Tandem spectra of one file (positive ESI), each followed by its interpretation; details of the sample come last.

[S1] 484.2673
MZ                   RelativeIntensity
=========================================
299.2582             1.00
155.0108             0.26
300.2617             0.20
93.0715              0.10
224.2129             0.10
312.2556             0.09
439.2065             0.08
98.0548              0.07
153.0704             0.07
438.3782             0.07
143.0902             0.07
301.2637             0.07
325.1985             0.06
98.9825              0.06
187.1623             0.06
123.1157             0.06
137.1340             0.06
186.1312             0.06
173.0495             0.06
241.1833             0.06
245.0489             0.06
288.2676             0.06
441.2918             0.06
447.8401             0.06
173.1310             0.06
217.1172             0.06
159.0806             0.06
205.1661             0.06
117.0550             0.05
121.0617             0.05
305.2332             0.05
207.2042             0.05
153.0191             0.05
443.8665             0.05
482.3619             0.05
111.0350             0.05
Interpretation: Best ion formula, uncertain: C21H43NO9P+. Estimated probability 0.61. RT 6.0 min.
Peak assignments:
- 117.0550 C5H9O3+
- 123.1157 C9H15+
- 153.0704 C12H9+
- 155.0108 C3H8O5P+
- 159.0806 C11H11O+
- 288.2676 C20H34N+
- 299.2582 C18H35O3+

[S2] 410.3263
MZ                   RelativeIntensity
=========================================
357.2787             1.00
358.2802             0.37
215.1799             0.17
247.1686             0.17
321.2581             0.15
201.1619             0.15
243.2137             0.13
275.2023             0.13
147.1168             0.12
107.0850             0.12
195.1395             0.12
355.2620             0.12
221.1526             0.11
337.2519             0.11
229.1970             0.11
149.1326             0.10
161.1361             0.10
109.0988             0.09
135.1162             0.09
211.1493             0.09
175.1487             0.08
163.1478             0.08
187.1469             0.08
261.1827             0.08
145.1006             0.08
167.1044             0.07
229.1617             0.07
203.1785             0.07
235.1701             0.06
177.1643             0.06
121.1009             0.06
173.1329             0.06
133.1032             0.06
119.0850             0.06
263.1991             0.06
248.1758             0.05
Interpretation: C24H44NO4+; most likely C24H40O4 as [M+NH4]+. No structure assigned. Estimated probability 0.90. RT 6.0 min.
Peak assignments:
- 107.0850 C8H11+
- 119.0850 C9H11+
- 121.1009 C9H13+
- 135.1162 C10H15+
- 145.1006 C11H13+
- 147.1168 C11H15+
- 149.1326 C11H17+
- 163.1478 C12H19+
- 173.1329 C13H17+
- 175.1487 C13H19+
- 177.1643 C13H21+
- 203.1785 C15H23+
- 215.1799 C16H23+
- 221.1526 C14H21O2+
- 321.2581 C24H33+ loss of H11NO4
- 357.2787 C24H37O2+ loss of 2 H2O + NH3
Possible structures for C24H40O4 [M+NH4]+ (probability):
- Deoxycholic acid, CC(CCC(=O)O)C1CCC2C3CCC4CC(O)CCC4(C)C3CC(O)C12C 0.28
- other 0.72

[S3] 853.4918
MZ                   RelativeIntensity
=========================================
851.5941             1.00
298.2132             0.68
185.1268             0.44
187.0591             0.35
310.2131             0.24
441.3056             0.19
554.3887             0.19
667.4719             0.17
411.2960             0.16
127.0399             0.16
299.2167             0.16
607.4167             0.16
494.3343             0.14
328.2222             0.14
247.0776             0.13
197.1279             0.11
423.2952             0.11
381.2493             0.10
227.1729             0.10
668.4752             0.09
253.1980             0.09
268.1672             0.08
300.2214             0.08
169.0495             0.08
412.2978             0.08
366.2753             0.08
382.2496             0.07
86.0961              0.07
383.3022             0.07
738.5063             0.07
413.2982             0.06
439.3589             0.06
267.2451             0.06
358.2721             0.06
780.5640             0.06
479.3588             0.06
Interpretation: Best ion formula, uncertain: C45H73O15+. This scan alone may not settle the call. RT 5.9 min.

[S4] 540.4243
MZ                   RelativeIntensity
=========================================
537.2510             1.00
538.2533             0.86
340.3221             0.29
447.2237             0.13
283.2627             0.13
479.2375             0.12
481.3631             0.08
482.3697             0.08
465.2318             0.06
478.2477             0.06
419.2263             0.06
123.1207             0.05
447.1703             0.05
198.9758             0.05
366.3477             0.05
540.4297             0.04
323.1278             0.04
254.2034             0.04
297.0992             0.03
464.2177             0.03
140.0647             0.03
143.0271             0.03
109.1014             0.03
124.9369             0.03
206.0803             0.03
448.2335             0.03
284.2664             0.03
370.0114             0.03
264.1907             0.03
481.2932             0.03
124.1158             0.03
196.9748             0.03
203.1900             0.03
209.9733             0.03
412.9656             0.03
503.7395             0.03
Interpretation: Best ion formula, uncertain: C31H58NO6+. This scan alone may not settle the call. Much of the strong signal is not assigned to this ion. RT 7.2 min.

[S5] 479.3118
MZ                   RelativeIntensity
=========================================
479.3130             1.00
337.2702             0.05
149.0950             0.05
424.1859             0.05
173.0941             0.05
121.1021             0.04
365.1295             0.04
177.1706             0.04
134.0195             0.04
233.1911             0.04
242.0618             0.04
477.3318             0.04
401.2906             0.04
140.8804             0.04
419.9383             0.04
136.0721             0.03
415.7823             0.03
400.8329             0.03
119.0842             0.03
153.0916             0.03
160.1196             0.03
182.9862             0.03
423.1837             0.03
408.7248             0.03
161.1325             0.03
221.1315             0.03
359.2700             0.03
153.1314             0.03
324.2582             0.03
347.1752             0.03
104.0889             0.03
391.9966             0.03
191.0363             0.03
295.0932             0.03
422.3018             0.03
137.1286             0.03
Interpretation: Best ion formula, uncertain: C29H44NaO4+. This scan alone may not settle the call. RT 6.4 min.

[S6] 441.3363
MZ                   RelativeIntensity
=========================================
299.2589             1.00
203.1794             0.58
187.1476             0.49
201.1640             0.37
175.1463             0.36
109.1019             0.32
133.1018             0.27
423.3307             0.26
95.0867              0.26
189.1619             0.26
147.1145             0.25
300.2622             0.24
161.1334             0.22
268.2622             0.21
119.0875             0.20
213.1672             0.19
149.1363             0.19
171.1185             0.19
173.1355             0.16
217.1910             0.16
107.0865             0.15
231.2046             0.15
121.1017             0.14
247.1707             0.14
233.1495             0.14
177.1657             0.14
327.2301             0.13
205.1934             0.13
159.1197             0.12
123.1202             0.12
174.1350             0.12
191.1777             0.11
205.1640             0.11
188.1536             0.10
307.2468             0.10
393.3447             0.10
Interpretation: Composition C29H45O3+; not identified further. This scan alone may not settle the call. RT 6.1 min.

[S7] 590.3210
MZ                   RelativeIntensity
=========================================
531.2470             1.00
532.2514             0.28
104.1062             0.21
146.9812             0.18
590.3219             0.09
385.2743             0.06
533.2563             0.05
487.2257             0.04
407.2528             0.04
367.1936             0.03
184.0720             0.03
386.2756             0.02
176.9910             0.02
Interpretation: A weak lead: LPC 22:6, C30H50NO7P, [M+Na]+. Estimated probability 0.63. RT 6.3 min.
Peak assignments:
- 104.1062 C5H14NO+
- 146.9812 C2H5NaO4P+
- 385.2743 C25H37O3+
- 531.2470 C27H41NaO7P+ loss of C3H9N
- 590.3219 C30H50NNaO7P+ precursor

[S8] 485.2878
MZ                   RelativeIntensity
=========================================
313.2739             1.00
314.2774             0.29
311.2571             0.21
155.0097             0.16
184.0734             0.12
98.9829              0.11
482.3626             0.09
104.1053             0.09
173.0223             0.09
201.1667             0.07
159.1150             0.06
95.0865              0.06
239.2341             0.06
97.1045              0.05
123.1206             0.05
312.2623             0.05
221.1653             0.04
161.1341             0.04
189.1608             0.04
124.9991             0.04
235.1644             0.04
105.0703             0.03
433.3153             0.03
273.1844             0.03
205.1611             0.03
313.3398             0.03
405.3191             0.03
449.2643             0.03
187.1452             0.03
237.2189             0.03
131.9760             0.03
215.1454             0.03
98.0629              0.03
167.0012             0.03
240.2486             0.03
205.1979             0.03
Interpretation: A weak lead: LPG 16:0, C22H45O9P, [M+H]+. This scan alone may not settle the call. Estimated probability 0.70. RT 6.7 min.
Peak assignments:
- 155.0097 C3H8O5P+
- 184.0734 C9H12O4+•
- 311.2571 C19H35O3+
- 313.2739 C19H37O3+

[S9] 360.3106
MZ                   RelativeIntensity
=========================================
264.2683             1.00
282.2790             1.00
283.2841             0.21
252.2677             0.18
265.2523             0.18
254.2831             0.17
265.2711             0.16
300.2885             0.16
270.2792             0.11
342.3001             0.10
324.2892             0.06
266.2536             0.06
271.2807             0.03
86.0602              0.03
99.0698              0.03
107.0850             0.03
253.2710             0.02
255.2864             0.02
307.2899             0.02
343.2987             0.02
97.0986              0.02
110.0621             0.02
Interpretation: A weak lead: Cer 20:0;O3, C20H41NO4, [M+H]+. Estimated probability 0.68. RT 6.6 min.
Peak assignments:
- 252.2677 C17H34N+
- 254.2831 C17H36N+
- 264.2683 C18H34N+ loss of C2H8O4
- 265.2523 C18H33O+ loss of C2H9NO3
- 270.2792 C17H36NO+ loss of C3H6O3
- 282.2790 C18H36NO+ loss of C2H6O3
- 300.2885 C18H38NO2+ loss of C2H4O2
- 324.2892 C20H38NO2+ loss of 2 H2O
- 342.3001 C20H40NO3+ loss of H2O

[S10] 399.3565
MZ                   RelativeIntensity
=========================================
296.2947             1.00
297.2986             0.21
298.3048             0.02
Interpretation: [M+H]+ of C23H46N2O3; probably pendecamaine, CCCCCCCCCCCCCCCC(=O)NCCC[N+](C)(C)CC(=O)[O-] or a near isomer. Estimated probability 0.80. RT 6.5 min.
Peak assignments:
- 296.2947 C19H38NO+
Possible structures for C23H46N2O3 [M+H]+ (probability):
- pendecamaine, CCCCCCCCCCCCCCCC(=O)NCCC[N+](C)(C)CC(=O)[O-] 0.80
- other 0.20

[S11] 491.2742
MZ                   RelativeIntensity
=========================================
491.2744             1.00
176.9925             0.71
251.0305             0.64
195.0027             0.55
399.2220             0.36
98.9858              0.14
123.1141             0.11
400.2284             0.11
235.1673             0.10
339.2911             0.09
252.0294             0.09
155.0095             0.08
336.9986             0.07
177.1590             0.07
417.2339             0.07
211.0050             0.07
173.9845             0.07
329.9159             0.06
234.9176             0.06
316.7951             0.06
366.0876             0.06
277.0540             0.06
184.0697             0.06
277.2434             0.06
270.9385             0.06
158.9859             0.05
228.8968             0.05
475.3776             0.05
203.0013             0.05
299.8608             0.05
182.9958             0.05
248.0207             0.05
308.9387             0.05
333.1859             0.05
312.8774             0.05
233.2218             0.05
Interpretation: A weak lead: LPG O-16:1, C22H45O8P, [M+Na]+. This scan alone may not settle the call. Estimated probability 0.66. RT 7.0 min.
Peak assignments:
- 176.9925 C3H7NaO5P+
- 195.0027 C3H9NaO6P+
- 235.1673 C13H24NaO2+
- 491.2744 C22H45NaO8P+ precursor

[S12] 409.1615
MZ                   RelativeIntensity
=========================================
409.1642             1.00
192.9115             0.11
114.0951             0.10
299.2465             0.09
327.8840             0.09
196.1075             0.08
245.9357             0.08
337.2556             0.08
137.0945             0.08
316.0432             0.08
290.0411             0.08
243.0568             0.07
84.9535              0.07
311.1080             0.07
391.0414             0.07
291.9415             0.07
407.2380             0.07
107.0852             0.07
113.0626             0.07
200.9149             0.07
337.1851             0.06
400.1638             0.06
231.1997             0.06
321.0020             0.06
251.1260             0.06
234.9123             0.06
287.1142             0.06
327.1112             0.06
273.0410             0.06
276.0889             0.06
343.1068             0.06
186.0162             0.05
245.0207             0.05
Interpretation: Best ion formula, uncertain: C22H26NaO6+. This scan alone may not settle the call. RT 5.8 min.

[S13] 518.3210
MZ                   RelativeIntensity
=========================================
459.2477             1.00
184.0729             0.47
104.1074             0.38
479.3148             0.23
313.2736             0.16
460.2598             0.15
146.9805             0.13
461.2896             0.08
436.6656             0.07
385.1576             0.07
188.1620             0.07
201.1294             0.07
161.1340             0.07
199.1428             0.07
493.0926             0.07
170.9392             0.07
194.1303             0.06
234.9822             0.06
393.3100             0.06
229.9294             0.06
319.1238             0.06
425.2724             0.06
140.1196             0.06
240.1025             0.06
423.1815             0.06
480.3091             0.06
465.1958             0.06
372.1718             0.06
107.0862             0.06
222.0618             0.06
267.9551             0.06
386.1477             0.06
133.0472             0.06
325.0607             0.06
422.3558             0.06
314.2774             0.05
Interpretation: Probably LPC 16:0, C24H50NO7P, as [M+Na]+. Estimated probability 0.89. RT 6.6 min.
Peak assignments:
- 104.1074 C5H14NO+
- 107.0862 C8H11+
- 313.2736 C19H37O3+
- 459.2477 C21H41NaO7P+ loss of C3H9N
- 480.3091 C23H47NO7P+ loss of CH3Na

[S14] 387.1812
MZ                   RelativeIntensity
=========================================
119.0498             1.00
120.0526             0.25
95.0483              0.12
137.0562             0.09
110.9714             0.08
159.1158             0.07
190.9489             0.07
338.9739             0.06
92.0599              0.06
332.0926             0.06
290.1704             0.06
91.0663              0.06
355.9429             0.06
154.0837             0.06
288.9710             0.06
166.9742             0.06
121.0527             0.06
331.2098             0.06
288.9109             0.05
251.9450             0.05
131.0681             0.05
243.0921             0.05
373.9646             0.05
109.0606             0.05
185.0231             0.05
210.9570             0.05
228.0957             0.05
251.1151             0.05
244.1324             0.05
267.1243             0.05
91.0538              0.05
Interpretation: Best ion formula, uncertain: C23H23N4O2+. Estimated probability 0.56. RT 5.8 min.
Peak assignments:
- 91.0538 C7H7+
- 95.0483 C6H7O+
- 119.0498 C8H7O+
- 159.1158 C12H15+
- 243.0921 C17H11N2+
- 244.1324 C15H18NO2+
- 267.1243 C15H15N4O+

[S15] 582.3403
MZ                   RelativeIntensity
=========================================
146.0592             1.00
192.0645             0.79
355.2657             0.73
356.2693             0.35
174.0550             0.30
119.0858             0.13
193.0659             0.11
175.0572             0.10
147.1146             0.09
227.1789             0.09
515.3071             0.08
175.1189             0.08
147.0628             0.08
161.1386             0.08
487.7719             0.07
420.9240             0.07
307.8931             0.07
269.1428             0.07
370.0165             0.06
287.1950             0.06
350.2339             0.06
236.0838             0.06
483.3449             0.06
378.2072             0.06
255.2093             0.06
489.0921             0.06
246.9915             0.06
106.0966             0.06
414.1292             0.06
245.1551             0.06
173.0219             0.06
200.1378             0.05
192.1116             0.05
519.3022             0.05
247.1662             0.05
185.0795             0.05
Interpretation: C34H48NO7+; most likely C34H47NO7 as [M+H]+. No structure assigned. This scan alone may not settle the call. Estimated probability 0.77. RT 6.1 min.
Peak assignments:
- 119.0858 C9H11+
- 146.0592 C9H8NO+
- 174.0550 C10H8NO2+
- 192.0645 C10H10NO3+
- 227.1789 C17H23+
- 483.3449 C31H47O4+ loss of C3HNO3
Possible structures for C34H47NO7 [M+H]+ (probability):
- CC(CCC(=O)O)C1CCC2C3C(O)CC4CC(OC(=O)CC5C(=O)Nc6ccccc65)CCC4(C)C3CC(O)C12C (in silico) 0.12
- other 0.88

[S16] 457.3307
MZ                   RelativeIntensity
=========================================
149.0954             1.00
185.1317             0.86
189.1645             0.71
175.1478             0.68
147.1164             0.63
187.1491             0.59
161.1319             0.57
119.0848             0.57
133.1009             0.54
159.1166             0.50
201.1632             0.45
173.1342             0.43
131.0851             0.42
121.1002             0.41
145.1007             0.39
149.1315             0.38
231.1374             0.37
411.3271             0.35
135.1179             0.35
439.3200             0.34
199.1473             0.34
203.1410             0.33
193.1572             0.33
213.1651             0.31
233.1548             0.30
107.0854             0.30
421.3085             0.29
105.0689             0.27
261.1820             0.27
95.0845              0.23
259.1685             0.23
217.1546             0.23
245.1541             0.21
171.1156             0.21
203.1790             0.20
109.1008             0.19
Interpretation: C29H45O4+; most likely C29H44O4 as [M+H]+. No structure assigned. Estimated probability 0.84. RT 6.4 min.
Peak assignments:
- 95.0845 C7H11+
- 105.0689 C8H9+
- 107.0854 C8H11+
- 109.1008 C8H13+
- 119.0848 C9H11+
- 121.1002 C9H13+
- 131.0851 C10H11+
- 133.1009 C10H13+
- 145.1007 C11H13+
- 147.1164 C11H15+
- 149.0954 C10H13O+
- 149.1315 C11H17+
- 159.1166 C12H15+
- 161.1319 C12H17+
- 175.1478 C13H19+
- 185.1317 C14H17+
- 189.1645 C14H21+
- 199.1473 C15H19+
- 201.1632 C15H21+
- 203.1790 C15H23+
- 231.1374 C15H19O2+
- 245.1541 C16H21O2+
- 259.1685 C17H23O2+
- 421.3085 C29H41O2+ loss of 2 H2O
- 439.3200 C29H43O3+ loss of H2O
Possible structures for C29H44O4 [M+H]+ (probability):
- 30-Norhederagenin, C=C1CCC2(C(=O)O)CCC3(C)C(=CCC4C5(C)CCC(O)C(C)(CO)C5CCC43C)C2C1 0.11
- CC(C)=CCCC1=C2C(CC3(C)C2CC(O)C2C4(C)CCC(O)C(C)C4CCC23C)OC1=O 0.04
- other 0.85

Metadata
Sample origin: Mus musculus
MS platform: impact
Sample: method: C18 RP-UHPLC, Bruker Maxis Impact, positive ESI; health: healthy; extract: methanol-water (1:1); material: caecum tissue
Title: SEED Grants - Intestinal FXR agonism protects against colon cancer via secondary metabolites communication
